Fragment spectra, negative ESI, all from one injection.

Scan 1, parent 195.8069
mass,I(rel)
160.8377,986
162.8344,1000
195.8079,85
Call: Likely inorganic or metal-containing ion. Confidence 0.80. Observed at 6.7 min. Collision energy 13.2.

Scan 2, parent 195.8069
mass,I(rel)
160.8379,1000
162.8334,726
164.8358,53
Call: Likely inorganic or metal-containing ion. Confidence 0.80. Observed at 7.1 min. Collision energy 13.2.

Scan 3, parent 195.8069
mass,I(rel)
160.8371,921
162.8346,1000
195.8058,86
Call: Likely inorganic or metal-containing ion. Confidence 0.80. Observed at 7.3 min. Collision energy 13.2.

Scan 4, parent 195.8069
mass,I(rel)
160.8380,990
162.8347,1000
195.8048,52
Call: Likely inorganic or metal-containing ion. Confidence 0.80. Observed at 7.5 min. Collision energy 13.2.

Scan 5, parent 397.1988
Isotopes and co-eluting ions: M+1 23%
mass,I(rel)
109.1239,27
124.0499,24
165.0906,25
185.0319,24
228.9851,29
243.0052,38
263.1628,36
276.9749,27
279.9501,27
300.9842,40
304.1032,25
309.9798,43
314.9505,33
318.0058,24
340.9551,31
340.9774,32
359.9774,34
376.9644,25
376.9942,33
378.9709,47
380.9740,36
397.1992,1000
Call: Tentative composition C24H29O5-. Observed at 7.6 min. Collision energy 29.

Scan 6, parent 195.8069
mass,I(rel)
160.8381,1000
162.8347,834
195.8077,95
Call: Likely inorganic or metal-containing ion. Confidence 0.80. Observed at 7.8 min. Collision energy 13.2.

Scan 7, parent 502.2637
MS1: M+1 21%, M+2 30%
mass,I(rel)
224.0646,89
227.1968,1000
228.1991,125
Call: Ion formula C22H46ClNO7P-; adduct and structure open. Some main peaks are unassigned, so the spectrum may be mixed. Observed at 7.9 min. Collision energy 38.

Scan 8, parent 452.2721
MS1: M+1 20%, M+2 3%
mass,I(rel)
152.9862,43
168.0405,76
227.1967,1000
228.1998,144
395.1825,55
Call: Ion formula C21H43NO7P-; adduct and structure open. Some main peaks are unassigned, so the spectrum may be mixed. Observed at 7.9 min. Collision energy 34.

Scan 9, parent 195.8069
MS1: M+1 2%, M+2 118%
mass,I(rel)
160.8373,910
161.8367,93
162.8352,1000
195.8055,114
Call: Likely inorganic or metal-containing ion. Confidence 0.80. Observed at 8.0 min. Collision energy 13.2.

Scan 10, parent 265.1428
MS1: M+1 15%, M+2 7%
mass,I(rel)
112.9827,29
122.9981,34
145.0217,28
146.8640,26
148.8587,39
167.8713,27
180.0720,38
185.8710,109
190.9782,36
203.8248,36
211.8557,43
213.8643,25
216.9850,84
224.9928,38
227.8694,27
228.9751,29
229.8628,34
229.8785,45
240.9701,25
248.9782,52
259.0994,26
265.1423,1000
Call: Tentative composition C15H21O4-. Observed at 8.0 min. Collision energy 19.

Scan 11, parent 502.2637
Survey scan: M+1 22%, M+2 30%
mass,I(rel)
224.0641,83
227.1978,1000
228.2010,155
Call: Tentative composition C22H46ClNO7P-. This scan alone may not settle the call. Some main peaks are unassigned, so the spectrum may be mixed. Observed at 8.1 min. Collision energy 38.

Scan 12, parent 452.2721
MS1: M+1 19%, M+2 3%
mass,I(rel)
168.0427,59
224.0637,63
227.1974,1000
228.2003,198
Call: Ion formula C21H43NO7P-; adduct and structure open. Some main peaks are unassigned, so the spectrum may be mixed. Observed at 8.1 min. Collision energy 34.

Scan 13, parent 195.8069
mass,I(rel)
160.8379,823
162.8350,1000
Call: Likely inorganic or metal-containing ion. Confidence 0.80. Observed at 8.1 min. Collision energy 13.2.

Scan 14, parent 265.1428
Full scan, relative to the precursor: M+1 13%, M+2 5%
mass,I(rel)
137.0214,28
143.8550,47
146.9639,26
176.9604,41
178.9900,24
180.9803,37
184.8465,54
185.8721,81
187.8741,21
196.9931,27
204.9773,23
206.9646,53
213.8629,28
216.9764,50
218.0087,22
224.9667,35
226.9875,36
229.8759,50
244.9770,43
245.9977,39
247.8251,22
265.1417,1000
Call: Tentative composition C15H21O4-. Observed at 8.1 min. Collision energy 19.

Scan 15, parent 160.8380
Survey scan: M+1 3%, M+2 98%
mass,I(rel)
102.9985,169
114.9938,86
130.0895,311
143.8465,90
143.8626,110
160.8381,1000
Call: Likely inorganic or metal-containing ion. This scan alone may not settle the call. Confidence 0.76. Observed at 8.1 min. Collision energy 10.4.

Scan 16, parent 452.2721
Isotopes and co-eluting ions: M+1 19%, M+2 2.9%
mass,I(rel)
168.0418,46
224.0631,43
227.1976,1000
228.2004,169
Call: Ion formula C21H43NO7P-; adduct and structure open. Some main peaks are unassigned, so the spectrum may be mixed. Observed at 8.2 min. Collision energy 34.

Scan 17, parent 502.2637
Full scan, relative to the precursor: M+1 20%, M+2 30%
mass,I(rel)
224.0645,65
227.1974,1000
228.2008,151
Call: Tentative composition C22H46ClNO7P-. This scan alone may not settle the call. Some main peaks are unassigned, so the spectrum may be mixed. Observed at 8.2 min. Collision energy 38.

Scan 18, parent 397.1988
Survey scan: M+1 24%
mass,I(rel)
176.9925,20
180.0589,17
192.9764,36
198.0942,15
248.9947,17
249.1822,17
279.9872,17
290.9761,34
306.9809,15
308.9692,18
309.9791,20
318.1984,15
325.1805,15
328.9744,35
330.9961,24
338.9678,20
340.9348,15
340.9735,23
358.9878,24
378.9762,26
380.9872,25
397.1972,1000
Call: Tentative composition C24H29O5-. Observed at 8.2 min. Collision energy 29.

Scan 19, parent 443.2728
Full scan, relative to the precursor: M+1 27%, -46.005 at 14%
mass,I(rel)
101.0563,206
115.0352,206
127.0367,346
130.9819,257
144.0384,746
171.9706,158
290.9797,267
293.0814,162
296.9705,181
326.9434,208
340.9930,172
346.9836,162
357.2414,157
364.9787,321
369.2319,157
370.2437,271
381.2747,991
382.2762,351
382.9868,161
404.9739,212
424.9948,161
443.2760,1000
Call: No annotation. Observed at 8.2 min. Collision energy 33.

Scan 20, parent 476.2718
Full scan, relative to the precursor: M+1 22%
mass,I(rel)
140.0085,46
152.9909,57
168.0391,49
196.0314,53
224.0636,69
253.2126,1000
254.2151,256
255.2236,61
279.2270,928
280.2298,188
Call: Tentative composition C23H43NO7P-. This scan alone may not settle the call. Observed at 8.3 min. Collision energy 36.

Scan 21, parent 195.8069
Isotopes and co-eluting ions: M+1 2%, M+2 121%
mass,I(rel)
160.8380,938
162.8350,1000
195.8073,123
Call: Likely inorganic or metal-containing ion. Confidence 0.80. Observed at 8.3 min. Collision energy 13.2.

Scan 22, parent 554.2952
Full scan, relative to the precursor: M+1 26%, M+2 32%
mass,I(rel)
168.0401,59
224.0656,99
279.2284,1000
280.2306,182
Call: Tentative composition C26H50ClNO7P-. This scan alone may not settle the call. Some main peaks are unassigned, so the spectrum may be mixed. Observed at 8.4 min. Collision energy 42.

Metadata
Source: Homo sapiens
Mass spectrometer: Agilent 6550 QTOF
Study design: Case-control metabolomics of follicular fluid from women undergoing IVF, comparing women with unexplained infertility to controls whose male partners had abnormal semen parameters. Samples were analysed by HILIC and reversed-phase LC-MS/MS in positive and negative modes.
Method: RPLC negative mode
Material: follicular fluid
Clinical group: unexplained infertility
Sample: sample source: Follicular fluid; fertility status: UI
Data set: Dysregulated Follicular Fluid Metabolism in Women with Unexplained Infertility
